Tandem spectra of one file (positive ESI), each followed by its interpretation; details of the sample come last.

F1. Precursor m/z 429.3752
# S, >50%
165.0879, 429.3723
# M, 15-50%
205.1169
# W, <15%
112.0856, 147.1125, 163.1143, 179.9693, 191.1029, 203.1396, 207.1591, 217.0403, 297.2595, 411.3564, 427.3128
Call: The ion is C29H49O2+. A better scan would help confirm this. It comes off at 7.0 min.

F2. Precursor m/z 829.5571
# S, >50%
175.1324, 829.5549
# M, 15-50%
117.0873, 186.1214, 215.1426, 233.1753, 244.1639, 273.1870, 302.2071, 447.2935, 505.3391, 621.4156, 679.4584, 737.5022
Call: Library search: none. No formula scored well. It comes off at 6.5 min.

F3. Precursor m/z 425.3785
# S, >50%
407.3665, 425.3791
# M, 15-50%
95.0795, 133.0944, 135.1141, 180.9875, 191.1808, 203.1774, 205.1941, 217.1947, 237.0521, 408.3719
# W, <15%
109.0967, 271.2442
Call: The ion is C30H49O+. It comes off at 6.5 min.

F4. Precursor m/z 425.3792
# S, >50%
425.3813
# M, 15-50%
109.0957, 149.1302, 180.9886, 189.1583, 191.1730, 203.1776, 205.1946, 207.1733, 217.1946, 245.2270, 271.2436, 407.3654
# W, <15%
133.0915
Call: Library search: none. Ranked ion formulas (unconfirmed): C30H49O+ 0.85. Assuming C30H49O+: fragment formulas: 407.3654 C30H47+, 271.2436 C20H31+, 245.2270 C18H29+, 217.1946 C16H25+, 207.1733 C14H23O+, 205.1946 C15H25+, 203.1776 C15H23+, 149.1302 C11H17+. Mass differences fit H2O to 407.3654. It comes off at 6.5 min.

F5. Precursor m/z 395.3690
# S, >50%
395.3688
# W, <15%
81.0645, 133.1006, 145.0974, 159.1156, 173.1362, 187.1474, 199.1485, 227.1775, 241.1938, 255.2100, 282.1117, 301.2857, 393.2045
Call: Ion formula probably C29H47+. A better scan would help confirm this. It comes off at 6.5 min.

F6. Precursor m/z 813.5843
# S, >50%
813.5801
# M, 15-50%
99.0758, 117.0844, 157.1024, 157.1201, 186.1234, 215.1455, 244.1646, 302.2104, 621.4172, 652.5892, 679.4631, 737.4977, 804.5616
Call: Ion formula probably C47H83NaO7P+. Another ion of the same compound would help confirm this. It comes off at 6.4 min.

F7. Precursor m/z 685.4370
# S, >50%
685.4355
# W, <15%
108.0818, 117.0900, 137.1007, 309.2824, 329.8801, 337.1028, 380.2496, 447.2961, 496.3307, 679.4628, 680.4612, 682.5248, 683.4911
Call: The ion is C42H63NaO4P+. Another ion of the same compound would help confirm this. It comes off at 6.4 min.

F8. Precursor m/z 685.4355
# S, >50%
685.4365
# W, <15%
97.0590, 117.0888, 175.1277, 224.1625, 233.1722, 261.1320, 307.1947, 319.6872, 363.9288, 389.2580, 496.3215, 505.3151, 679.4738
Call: The ion is C42H63NaO4P+. Another ion of the same compound would help confirm this. It comes off at 6.4 min.

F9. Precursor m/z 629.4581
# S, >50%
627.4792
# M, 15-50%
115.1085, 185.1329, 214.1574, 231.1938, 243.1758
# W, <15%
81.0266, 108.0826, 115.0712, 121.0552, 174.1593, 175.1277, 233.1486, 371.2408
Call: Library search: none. No formula scored well. Low-mass fragments fit 174.1593 C8H20N3O+. It comes off at 6.4 min.

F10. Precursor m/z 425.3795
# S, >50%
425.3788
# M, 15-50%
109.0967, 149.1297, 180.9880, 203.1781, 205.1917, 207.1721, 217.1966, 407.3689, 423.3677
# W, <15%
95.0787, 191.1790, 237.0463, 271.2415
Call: Ion formula probably C30H49O+. It comes off at 6.7 min.

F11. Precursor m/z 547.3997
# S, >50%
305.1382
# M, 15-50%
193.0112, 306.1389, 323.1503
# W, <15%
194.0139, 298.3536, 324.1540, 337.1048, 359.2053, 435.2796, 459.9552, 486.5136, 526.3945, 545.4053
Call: Tentatively Tris(2-ethylhexyl)trimellitate, CCCCC(CC)COC(=O)c1ccc(C(=O)OCC(CC)CCCC)c(C(=O)OCC(CC)CCCC)c1 or a related isomer (C33H54O6, [M+H]+). A better scan would help confirm this. Confidence 0.54. It comes off at 7.2 min.
Fragment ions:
- m/z 193.0112 C9H5O5+
- m/z 305.1382 C17H21O5+
- m/z 323.1503 C17H23O6+
Chance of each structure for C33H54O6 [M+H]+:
- Tris(2-ethylhexyl)trimellitate, CCCCC(CC)COC(=O)c1ccc(C(=O)OCC(CC)CCCC)c(C(=O)OCC(CC)CCCC)c1, p=0.34
- trioctyl benzene-1,2,4-tricarboxylate, CCCCCCCCOC(=O)c1ccc(C(=O)OCCCCCCCC)c(C(=O)OCCCCCCCC)c1, p=0.15
- CCCCCC(C)COC(=O)c1ccc(C(=O)OCCC(C)CCCC)c(C(=O)OCCCCC(C)CC)c1, p=0.04
- tris(2-methylheptyl) benzene-1,2,4-tricarboxylate, CCCCCC(C)COC(=O)c1ccc(C(=O)OCC(C)CCCCC)c(C(=O)OCC(C)CCCCC)c1, p=0.04
- something else, p=0.43

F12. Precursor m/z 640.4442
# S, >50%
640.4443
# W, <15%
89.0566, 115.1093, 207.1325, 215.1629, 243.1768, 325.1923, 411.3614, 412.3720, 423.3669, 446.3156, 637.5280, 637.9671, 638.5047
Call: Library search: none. No formula scored well. It comes off at 6.4 min.

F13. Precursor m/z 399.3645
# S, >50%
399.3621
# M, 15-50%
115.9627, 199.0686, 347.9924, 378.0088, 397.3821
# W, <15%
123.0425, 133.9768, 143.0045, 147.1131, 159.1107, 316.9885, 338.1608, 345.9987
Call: Ion formula probably C28H47O+. A better scan would help confirm this. It comes off at 7.0 min.

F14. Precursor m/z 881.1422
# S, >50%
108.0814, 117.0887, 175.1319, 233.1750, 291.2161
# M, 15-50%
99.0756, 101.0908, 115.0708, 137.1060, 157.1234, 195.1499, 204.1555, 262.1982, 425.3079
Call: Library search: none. No formula scored well. Low-mass fragments fit 108.0814 C7H10N+. It comes off at 6.9 min.

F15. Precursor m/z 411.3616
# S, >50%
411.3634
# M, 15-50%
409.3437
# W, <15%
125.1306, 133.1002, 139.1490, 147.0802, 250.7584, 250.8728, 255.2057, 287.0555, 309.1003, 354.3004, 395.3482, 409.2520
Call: Ion formula probably C29H47O+. A better scan would help confirm this. It comes off at 6.7 min.

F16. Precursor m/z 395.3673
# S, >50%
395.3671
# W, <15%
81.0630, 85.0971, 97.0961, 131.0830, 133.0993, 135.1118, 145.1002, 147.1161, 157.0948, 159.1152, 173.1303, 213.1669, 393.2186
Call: Ion formula probably C29H47+. It comes off at 6.7 min.

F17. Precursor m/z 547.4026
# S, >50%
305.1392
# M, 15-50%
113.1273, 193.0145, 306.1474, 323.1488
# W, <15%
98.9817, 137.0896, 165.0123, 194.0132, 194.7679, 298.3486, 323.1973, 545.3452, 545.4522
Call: Likely formula C33H54O6 ([M+H]+, ion C33H55O6+). Class: Benzene and substituted derivatives. Confidence 0.84. It comes off at 7.2 min.
Fragment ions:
- m/z 305.1392 C17H21O5+
- m/z 323.1488 C17H23O6+
Chance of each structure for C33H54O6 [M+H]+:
- Tris(2-ethylhexyl)trimellitate, CCCCC(CC)COC(=O)c1ccc(C(=O)OCC(CC)CCCC)c(C(=O)OCC(CC)CCCC)c1, p=0.30
- trioctyl benzene-1,2,4-tricarboxylate, CCCCCCCCOC(=O)c1ccc(C(=O)OCCCCCCCC)c(C(=O)OCCCCCCCC)c1, p=0.17
- tris(2-methylheptyl) benzene-1,2,4-tricarboxylate, CCCCCC(C)COC(=O)c1ccc(C(=O)OCC(C)CCCCC)c(C(=O)OCC(C)CCCCC)c1, p=0.06
- something else, p=0.47

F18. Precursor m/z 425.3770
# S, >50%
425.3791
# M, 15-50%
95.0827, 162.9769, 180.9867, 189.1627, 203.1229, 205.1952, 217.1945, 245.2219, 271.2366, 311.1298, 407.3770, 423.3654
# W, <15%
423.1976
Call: Ion formula probably C30H49O+. Some main peaks are unassigned, so the spectrum may be mixed. It comes off at 6.5 min.

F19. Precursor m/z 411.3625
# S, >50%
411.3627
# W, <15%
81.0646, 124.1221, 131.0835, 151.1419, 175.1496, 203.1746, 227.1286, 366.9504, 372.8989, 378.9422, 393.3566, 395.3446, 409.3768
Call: Ion formula probably C29H47O+. A better scan would help confirm this. It comes off at 6.6 min.

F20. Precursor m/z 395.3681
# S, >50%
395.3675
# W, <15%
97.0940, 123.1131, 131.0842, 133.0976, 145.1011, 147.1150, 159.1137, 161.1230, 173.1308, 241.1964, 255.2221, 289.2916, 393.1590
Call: Ion formula probably C29H47+. A better scan would help confirm this. It comes off at 6.7 min.

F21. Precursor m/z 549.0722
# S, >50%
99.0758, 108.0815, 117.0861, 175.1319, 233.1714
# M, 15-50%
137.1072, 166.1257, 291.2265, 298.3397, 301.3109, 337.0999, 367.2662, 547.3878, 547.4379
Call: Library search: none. No formula scored well. Low-mass fragments fit 137.1072 C8H13N2+, 108.0815 C7H10N+. It comes off at 6.6 min.

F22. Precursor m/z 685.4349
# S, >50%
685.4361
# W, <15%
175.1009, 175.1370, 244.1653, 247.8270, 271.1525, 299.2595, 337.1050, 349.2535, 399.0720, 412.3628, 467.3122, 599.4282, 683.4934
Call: The ion is C42H63NaO4P+. Another ion of the same compound would help confirm this. It comes off at 6.3 min.

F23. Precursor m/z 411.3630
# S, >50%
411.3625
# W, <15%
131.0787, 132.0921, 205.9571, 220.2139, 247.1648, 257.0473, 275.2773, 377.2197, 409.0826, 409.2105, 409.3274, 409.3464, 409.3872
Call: Ion formula probably C29H47O+. A better scan would help confirm this. It comes off at 6.4 min.

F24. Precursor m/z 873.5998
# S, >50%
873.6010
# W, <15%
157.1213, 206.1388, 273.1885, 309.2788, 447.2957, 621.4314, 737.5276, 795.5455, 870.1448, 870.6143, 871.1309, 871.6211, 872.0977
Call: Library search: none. No formula scored well. Mass differences fit C6H6 to 795.5455. It comes off at 6.7 min.

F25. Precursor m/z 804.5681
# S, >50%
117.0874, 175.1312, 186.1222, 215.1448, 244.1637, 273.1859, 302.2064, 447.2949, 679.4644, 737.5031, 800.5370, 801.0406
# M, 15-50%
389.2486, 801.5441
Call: Ion formula probably C45H79N3O7P+. Another ion of the same compound would help confirm this. Confidence 0.52. It comes off at 6.4 min.
Fragment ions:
- m/z 175.1312 C9H19O3+
- m/z 186.1222 C8H16N3O2+
- m/z 244.1637 C11H22N3O3+
- m/z 273.1859 C18H25O2+
- m/z 302.2064 C14H28N3O4+
- m/z 447.2949 C22H44N2O5P+
- m/z 679.4644 C39H68O7P+
- m/z 737.5031 C44H70N2O5P+ loss of CH9NO2

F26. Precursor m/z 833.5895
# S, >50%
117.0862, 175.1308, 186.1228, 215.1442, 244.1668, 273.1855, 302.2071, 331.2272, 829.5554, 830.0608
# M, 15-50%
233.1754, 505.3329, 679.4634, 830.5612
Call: Tentatively the lipid PC 40:7 (C48H82NO8P, [M+H]+). The selected precursor is its M+1 isotope peak. Confidence 0.50. It comes off at 6.5 min.

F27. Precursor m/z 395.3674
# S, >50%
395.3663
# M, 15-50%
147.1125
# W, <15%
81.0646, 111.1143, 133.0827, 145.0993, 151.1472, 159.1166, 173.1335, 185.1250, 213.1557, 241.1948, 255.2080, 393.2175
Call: Ion formula probably C29H47+. A better scan would help confirm this. It comes off at 6.7 min.

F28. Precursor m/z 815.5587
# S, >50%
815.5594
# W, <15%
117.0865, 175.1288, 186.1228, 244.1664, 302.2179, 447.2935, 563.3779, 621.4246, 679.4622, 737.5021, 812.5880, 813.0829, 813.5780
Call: Ion formula probably C46H81NaO8P+. Another ion of the same compound would help confirm this. It comes off at 6.4 min.

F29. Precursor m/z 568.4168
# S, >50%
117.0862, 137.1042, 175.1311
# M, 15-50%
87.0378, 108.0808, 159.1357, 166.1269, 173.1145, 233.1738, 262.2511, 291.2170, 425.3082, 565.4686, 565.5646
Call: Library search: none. No formula scored well. Low-mass fragments fit 108.0808 C7H10N+. It comes off at 6.7 min.

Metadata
Organism or sample type: Homo sapiens
Acquired on: maXis
Clinical group: healthy
Material: skin
Project: DrugMetabolism
Tags: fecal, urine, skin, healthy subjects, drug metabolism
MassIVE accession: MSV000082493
